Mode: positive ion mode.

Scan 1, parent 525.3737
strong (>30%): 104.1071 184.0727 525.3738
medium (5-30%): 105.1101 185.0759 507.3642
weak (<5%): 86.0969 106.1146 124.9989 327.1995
Ion formula C26H55NO7P+; adduct and structure open. The selected precursor is its M+1 isotope peak. Confidence 0.98. Observed at 4.8 min.

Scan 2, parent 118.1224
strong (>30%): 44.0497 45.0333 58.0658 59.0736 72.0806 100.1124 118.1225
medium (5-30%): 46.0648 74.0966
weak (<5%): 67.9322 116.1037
Likely N,N-Diethylethanolamine, CCN(CC)CCO (C6H15NO, [M+H]+). Confidence 0.80. Observed at 4.8 min.
Chance of each structure for C6H15NO [M+H]+: N,N-Diethylethanolamine, CCN(CC)CCO 0.80; not listed 0.20
Annotated peaks: m/z 118.1225 C6H16NO+ (precursor); m/z 100.1124 C6H14N+; m/z 74.0966 C4H12N+; m/z 72.0806 C4H10N+; m/z 58.0658 C3H8N+; m/z 46.0648 C2H8N+; m/z 45.0333 C2H5O+; m/z 44.0497 C2H6N+

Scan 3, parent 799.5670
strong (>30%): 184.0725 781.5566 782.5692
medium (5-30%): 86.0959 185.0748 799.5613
Tentatively the lipid PC 36:4;O (C44H80NO9P, [M+H]+). The selected precursor is its M+1 isotope peak. Confidence 0.64. Observed at 4.9 min.

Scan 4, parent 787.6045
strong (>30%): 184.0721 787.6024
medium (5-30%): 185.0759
Ion formula C44H85NO8P+; adduct and structure open. The selected precursor is its M+1 isotope peak. Confidence 0.91. Observed at 5.0 min.

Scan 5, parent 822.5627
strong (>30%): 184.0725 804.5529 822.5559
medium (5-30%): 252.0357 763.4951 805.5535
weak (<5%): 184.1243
Likely the lipid PC 38:6;O (C46H80NO9P, [M+H]+). Confidence 0.80. Observed at 5.0 min.
Annotated peaks: m/z 822.5559 C46H81NO9P+ (precursor); m/z 804.5529 C46H79NO8P+; m/z 763.4951 C43H72O9P+; m/z 184.0725 C5H15NO4P+

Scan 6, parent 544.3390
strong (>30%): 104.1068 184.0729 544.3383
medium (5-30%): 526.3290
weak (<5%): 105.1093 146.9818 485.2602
Likely the lipid LPC 20:4 (C28H50NO7P, [M+H]+). Confidence 0.89. Observed at 5.1 min.
Annotated peaks: m/z 544.3383 C28H51NO7P+ (precursor); m/z 526.3290 C28H49NO6P+; m/z 184.0729 C5H15NO4P+; m/z 104.1068 C5H14NO+

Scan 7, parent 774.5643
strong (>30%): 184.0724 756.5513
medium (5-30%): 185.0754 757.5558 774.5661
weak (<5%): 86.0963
Likely formula C42H80NO9P ([M+H]+, ion C42H81NO9P+). Confidence 0.79. Observed at 5.3 min.
Annotated peaks: m/z 774.5661 C42H81NO9P+ (precursor); m/z 756.5513 C42H79NO8P+; m/z 184.0724 C5H15NO4P+

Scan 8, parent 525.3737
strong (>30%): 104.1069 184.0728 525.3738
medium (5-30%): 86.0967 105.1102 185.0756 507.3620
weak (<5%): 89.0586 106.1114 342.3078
Ion formula C26H55NO7P+; adduct and structure open. Class: Glycerophospholipids. The selected precursor is its M+1 isotope peak. Confidence 0.98. Observed at 5.3 min.

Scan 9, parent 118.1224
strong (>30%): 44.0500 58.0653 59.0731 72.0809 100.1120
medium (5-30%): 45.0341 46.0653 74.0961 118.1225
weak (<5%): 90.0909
Likely N,N-Diethylethanolamine, CCN(CC)CCO (C6H15NO, [M+H]+). Class: Organonitrogen compounds. Confidence 0.80. Observed at 5.5 min.
Chance of each structure for C6H15NO [M+H]+: N,N-Diethylethanolamine, CCN(CC)CCO 0.80; not listed 0.20
Annotated peaks: m/z 118.1225 C6H16NO+ (precursor); m/z 100.1120 C6H14N+; m/z 90.0909 C4H12NO+; m/z 74.0961 C4H12N+; m/z 72.0809 C4H10N+; m/z 58.0653 C3H8N+; m/z 46.0653 C2H8N+; m/z 45.0341 C2H5O+; m/z 44.0500 C2H6N+

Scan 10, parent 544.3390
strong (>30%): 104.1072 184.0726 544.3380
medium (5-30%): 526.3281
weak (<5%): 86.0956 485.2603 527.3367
Likely the lipid LPC 20:4 (C28H50NO7P, [M+H]+). Confidence 0.88. Observed at 5.7 min.
Annotated peaks: m/z 544.3380 C28H51NO7P+ (precursor); m/z 526.3281 C28H49NO6P+; m/z 184.0726 C5H15NO4P+; m/z 104.1072 C5H14NO+

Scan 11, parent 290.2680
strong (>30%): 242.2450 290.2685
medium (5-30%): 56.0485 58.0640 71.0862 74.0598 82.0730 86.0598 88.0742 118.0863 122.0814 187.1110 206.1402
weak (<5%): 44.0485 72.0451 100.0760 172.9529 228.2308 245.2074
Ion formula C16H36NO3+; adduct and structure open. Observed at 5.9 min.

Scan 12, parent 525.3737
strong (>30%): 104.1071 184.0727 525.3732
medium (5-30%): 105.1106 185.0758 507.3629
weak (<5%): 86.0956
Ion formula C26H55NO7P+; adduct and structure open. The selected precursor is its M+1 isotope peak. Confidence 0.98. Observed at 5.9 min.

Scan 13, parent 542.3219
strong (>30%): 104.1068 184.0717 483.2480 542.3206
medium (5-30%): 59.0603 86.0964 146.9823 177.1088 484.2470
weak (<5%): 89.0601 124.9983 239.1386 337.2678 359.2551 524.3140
Likely the lipid LPC 20:5 (C28H48NO7P, [M+H]+). Confidence 0.76. Observed at 6.2 min.
Annotated peaks: m/z 542.3206 C28H49NO7P+ (precursor); m/z 484.2470 C24H39NO7P+; m/z 483.2480 C25H40O7P+; m/z 184.0717 C5H15NO4P+; m/z 104.1068 C5H14NO+; m/z 86.0964 C5H12N+

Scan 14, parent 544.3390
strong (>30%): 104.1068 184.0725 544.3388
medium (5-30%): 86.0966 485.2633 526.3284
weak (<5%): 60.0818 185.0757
Tentatively the lipid LPC 20:4 (C28H50NO7P, [M+H]+). Confidence 0.61. Observed at 6.3 min.
Annotated peaks: m/z 544.3388 C28H51NO7P+ (precursor); m/z 526.3284 C28H49NO6P+; m/z 485.2633 C25H42O7P+; m/z 184.0725 C5H15NO4P+; m/z 104.1068 C5H14NO+; m/z 86.0966 C5H12N+

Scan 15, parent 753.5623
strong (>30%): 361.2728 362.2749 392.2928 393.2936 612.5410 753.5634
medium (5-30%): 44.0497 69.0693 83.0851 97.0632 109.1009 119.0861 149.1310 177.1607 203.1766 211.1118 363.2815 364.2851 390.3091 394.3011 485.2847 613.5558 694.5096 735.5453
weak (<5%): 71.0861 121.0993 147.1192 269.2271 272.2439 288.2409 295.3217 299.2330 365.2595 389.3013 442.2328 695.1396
Likely the lipid PE O-38:5 (C43H78NO7P, [M+H]+). The selected precursor is its M+1 isotope peak. Confidence 0.87. Observed at 6.3 min.

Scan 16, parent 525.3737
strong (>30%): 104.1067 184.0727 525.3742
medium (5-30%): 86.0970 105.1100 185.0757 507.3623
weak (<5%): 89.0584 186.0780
Ion formula C26H55NO7P+; adduct and structure open. The selected precursor is its M+1 isotope peak. Confidence 0.98. Observed at 6.6 min.

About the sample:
Organism or sample type: Homo sapiens
MS platform: 6545 Q-TOF LC/MS
Study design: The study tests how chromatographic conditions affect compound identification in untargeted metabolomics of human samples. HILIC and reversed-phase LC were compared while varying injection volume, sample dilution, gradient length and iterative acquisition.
Dose: 5 uL injection
Project: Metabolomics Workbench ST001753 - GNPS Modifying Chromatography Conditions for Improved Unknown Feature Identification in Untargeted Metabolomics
